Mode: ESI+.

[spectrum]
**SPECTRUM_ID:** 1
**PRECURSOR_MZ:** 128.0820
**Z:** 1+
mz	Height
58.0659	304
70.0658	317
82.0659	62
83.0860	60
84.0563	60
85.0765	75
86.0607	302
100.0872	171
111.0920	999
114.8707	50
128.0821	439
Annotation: Best ion formula, uncertain: C5H10N3O+. Observed at 14.9 min.
Peak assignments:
- 58.0659 C3H8N+ loss of C2H2N2O
- 70.0658 C4H8N+ loss of CH2N2O
- 84.0563 C3H6N3+ loss of C2H4O
- 85.0765 C4H9N2+ loss of HNCO
- 86.0607 C4H8NO+ loss of CH2N2
- 100.0872 C4H10N3+ loss of CO
- 128.0821 precursor

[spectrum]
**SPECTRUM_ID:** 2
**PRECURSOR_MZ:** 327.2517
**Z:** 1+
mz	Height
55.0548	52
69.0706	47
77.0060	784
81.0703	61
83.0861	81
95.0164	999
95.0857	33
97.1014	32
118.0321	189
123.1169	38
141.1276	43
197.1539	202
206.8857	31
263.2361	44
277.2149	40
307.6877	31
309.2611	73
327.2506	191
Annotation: Small ions: 83.0861 C6H11+, 81.0703 C6H9+, 55.0548 C4H7+. Observed at 15.3 min.

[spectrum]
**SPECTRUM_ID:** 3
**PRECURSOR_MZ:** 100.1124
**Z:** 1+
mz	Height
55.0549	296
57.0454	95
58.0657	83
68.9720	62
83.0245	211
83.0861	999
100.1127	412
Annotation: Best ion formula, uncertain: C6H14N+. Observed at 15.1 min.
Peak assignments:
- 55.0549 C4H7+ loss of C2H7N
- 58.0657 C3H8N+ loss of C3H6
- 83.0861 C6H11+ loss of NH3
- 100.1127 precursor

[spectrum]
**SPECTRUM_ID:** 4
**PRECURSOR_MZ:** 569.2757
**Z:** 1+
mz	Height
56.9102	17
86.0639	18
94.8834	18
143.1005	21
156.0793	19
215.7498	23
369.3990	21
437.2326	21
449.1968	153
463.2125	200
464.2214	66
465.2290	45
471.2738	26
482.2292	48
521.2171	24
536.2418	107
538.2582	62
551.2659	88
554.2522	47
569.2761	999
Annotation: Likely formula C33H36N4O5 ([M+H]+, ion C33H37N4O5+). Class: Tetrapyrroles and derivatives. Observed at 15.7 min.
Peak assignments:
- 437.2326 C27H33O5+
- 449.1968 C28H25N4O2+
- 463.2125 C29H27N4O2+
- 465.2290 C29H29N4O2+
- 536.2418 C32H32N4O4+•
- 538.2582 C32H34N4O4+•
- 551.2659 C33H35N4O4+ loss of H2O
- 554.2522 C32H34N4O5+•
- 569.2761 precursor

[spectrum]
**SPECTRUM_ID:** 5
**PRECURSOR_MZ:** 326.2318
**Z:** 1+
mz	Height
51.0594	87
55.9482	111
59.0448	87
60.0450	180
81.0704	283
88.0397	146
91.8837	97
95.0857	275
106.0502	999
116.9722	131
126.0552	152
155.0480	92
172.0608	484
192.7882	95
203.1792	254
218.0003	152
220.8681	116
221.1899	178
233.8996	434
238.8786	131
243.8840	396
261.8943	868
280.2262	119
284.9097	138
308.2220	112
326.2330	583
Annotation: Likely formula C18H31NO4 ([M+H]+, ion C18H32NO4+). Observed at 14.5 min.
Peak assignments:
- 60.0450 C2H6NO+
- 81.0704 C6H9+
- 88.0397 C3H6NO2+
- 95.0857 C7H11+
- 106.0502 C3H8NO3+
- 126.0552 C6H8NO2+
- 172.0608 C7H10NO4+
- 203.1792 C15H23+
- 221.1899 C15H25O+
- 308.2220 C18H30NO3+ loss of H2O
- 326.2330 precursor

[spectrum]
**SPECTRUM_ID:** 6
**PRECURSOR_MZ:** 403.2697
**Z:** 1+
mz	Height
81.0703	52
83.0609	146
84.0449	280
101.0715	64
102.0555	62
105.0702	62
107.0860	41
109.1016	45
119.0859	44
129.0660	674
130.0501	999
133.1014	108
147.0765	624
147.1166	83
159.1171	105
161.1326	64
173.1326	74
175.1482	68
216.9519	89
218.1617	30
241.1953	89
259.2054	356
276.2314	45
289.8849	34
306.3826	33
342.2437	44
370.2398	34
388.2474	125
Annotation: Formula candidates: C22H35N4O3+ (96% of fragment height). Small ions: 173.1326 C13H17+, 161.1326 C12H17+, 159.1171 C12H15+, 147.1166 C11H15+, 147.0765 C5H11N2O3+, 133.1014 C10H13+, 130.0501 C5H8NO3+, 129.0660 C5H9N2O2+, 105.0702 C8H9+, 102.0555 C4H8NO2+, 101.0715 C4H9N2O+, 84.0449 C4H6NO+, 83.0609 C4H7N2+, 81.0703 C6H9+. Often a marker: 84.0449 (glutamate or glutamine fragment); isomers are possible. Observed at 14.8 min.

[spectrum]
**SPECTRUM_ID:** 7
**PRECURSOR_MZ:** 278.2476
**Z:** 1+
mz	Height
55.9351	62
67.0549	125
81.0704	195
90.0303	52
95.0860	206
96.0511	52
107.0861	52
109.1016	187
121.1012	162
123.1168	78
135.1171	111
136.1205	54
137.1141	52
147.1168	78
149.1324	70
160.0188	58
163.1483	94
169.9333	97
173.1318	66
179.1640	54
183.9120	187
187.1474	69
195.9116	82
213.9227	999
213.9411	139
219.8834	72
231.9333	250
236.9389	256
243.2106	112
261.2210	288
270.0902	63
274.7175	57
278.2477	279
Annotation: Best ion formula, uncertain: C18H32NO+. Observed at 15.6 min.

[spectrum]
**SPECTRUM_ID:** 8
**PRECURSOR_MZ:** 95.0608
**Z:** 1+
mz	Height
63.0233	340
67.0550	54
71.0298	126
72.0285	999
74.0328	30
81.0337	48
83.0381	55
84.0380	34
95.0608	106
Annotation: Ion formula C5H7N2+; adduct and structure open. A better scan would help confirm this. Much of the strong signal is not assigned to this ion. Observed at 15.0 min.

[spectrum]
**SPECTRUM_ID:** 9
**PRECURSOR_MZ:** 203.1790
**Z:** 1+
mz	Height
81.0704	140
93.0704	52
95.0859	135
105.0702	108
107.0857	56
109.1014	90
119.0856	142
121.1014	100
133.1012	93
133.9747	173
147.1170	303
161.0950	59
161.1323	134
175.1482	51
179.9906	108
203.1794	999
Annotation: Likely formula C15H24O ([M+H-H2O]+, ion C15H23+). A better scan would help confirm this. Observed at 15.0 min.
Ranked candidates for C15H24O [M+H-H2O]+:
- CC1CCCC2(C)CC=C(C(C)(C)O)C=C12 (0.07)
- Cyperol, C=C(C)C1CCC2(C)CCC(O)C(C)=C2C1 (0.03)
- other (0.90)
Peak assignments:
- 81.0704 C6H9+
- 93.0704 C7H9+
- 95.0859 C7H11+
- 105.0702 C8H9+ loss of C7H14
- 107.0857 C8H11+ loss of C7H12
- 109.1014 C8H13+ loss of C7H10
- 119.0856 C9H11+ loss of C6H12
- 121.1014 C9H13+ loss of C6H10
- 133.1012 C10H13+ loss of C5H10
- 147.1170 C11H15+ loss of C4H8
- 161.1323 C12H17+ loss of C3H6
- 175.1482 C13H19+ loss of C2H4
- 203.1794 precursor

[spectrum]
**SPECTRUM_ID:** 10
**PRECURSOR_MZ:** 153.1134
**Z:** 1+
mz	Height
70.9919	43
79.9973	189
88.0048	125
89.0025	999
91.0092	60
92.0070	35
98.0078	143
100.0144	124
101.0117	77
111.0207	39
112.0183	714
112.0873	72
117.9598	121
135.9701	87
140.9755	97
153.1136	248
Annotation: Best ion formula, uncertain: C7H13N4+. Much of the strong signal is not assigned to this ion. Observed at 15.7 min.

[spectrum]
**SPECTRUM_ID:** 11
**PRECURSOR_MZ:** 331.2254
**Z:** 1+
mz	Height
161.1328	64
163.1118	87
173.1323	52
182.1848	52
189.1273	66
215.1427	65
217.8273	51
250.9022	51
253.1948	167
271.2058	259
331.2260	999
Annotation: Likely formula C21H30O3 ([M+H]+, ion C21H31O3+). Class: Prenol lipids. Observed at 15.2 min.
Ranked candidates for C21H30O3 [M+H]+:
- C=CC1(C)CCC2=C(CCC3C(C)(C(=O)OC)CCCC23C)C1=O (0.32)
- C=C1CC23CCC4C(C)(C(=O)OC)CCCC4(C)C2CC1C(=O)C3 (0.04)
- Trestolone acetate, CC(=O)OC1CCC2C3C(C)CC4=CC(=O)CCC4C3CCC12C (0.03)
- C=CC1(C)CCC2=C(C1)C(=O)CC1C(C)(C(=O)OC)CCCC21C (0.03)
- other (0.58)
Peak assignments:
- 161.1328 C12H17+
- 163.1118 C11H15O+
- 173.1323 C13H17+
- 189.1273 C13H17O+
- 215.1427 C15H19O+
- 253.1948 C19H25+ loss of C2H6O3
- 271.2058 C19H27O+ loss of C2H4O2
- 331.2260 precursor

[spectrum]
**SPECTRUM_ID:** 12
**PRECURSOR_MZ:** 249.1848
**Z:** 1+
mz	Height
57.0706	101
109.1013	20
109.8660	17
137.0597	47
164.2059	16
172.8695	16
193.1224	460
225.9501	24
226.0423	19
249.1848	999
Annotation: [M+H]+ of C16H24O2, probably 3',5'-Bis(tert-butyl)-4'-hydroxyacetophenone, CC(=O)c1cc(C(C)(C)C)c(O)c(C(C)(C)C)c1. Observed at 14.3 min.
Ranked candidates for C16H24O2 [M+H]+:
- 3',5'-Bis(tert-butyl)-4'-hydroxyacetophenone, CC(=O)c1cc(C(C)(C)C)c(O)c(C(C)(C)C)c1 (0.75)
- 1-(3,5-ditert-butyl-2-hydroxyphenyl)ethanone, CC(=O)c1cc(C(C)(C)C)cc(C(C)(C)C)c1O (0.03)
- 7-tert-butyl-2,2,8-trimethyl-3,4-dihydrochromen-6-ol, Cc1c2c(cc(O)c1C(C)(C)C)CCC(C)(C)O2 (0.03)
- other (0.19)
Peak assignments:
- 57.0706 C4H9+ from *C(C)(C)C
- 109.1013 C8H13+
- 137.0597 C8H9O2+
- 193.1224 C12H17O2+ from *c1cc(C(C)=O)cc(C(C)(C)C)c1O
- 249.1848 precursor

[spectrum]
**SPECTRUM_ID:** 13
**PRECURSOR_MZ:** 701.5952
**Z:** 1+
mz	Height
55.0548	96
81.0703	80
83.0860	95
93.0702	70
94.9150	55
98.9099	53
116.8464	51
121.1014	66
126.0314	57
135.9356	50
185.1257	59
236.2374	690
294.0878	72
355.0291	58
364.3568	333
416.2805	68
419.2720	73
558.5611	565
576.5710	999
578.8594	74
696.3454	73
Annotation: Small ions: 121.1014 C9H13+, 93.0702 C7H9+, 83.0860 C6H11+, 81.0703 C6H9+, 55.0548 C4H7+. Observed at 15.5 min.

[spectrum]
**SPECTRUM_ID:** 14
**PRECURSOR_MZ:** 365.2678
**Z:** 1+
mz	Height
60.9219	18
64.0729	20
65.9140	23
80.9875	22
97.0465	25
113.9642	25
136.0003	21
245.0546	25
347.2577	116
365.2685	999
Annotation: Best ion formula, uncertain: C22H37O4+. Observed at 14.4 min.

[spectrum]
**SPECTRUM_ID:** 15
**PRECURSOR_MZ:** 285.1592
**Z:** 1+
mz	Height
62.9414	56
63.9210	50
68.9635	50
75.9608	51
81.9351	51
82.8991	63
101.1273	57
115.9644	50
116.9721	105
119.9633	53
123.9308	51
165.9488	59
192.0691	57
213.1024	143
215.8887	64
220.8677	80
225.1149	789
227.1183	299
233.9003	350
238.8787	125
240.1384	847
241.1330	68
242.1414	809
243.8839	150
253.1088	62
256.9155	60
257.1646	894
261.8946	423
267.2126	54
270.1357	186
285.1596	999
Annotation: Formula candidates: C17H21N2O2+ (49% of fragment height). The first would be C17H20N2O2 as [M+H]+. Under C17H21N2O2+: peaks explained: 257.1646 C16H21N2O+, 240.1384 C16H18NO+, 227.1183 C14H15N2O+, 213.1024 C13H13N2O+. Losses from the precursor: CO to 257.1646, CH3NO to 240.1384. Observed at 15.7 min.

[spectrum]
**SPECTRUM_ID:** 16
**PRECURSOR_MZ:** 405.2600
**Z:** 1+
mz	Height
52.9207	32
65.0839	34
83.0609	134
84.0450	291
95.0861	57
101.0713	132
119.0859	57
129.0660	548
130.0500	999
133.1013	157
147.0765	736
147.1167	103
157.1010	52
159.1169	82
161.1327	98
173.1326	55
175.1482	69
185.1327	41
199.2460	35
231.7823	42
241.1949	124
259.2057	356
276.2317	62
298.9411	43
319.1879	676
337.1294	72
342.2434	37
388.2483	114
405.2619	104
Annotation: Best ion formula, uncertain: C22H38NaO5+. A better scan would help confirm this. Much of the strong signal is not assigned to this ion. Observed at 15.4 min.

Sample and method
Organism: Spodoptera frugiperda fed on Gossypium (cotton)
MS platform: Q Exactive
Preparation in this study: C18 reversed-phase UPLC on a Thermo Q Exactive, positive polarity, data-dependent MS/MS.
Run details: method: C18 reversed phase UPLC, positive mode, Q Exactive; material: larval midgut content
Data set: Massive Cotton pos gutcontent faeces
